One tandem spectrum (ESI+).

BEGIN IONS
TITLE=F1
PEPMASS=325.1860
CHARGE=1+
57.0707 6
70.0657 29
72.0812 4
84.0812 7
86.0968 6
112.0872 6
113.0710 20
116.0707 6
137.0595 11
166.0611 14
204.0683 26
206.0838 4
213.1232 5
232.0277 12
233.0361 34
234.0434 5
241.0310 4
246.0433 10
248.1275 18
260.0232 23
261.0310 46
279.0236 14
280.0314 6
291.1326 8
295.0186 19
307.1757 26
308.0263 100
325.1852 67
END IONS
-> Precursor loses H2O to 307.1757. Low-mass fragments fit 116.0707 C5H10NO2+, 113.0710 C5H9N2O+, 112.0872 C5H10N3+, 86.0968 C5H12N+, 84.0812 C5H10N+. tR 6.6 min.

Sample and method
Sample origin: Mus musculus
Sample: treatment: high-fat diet
Project: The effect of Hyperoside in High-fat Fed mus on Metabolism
Tags: hyperin, intestinal flora, transcriptomics, metabolomics
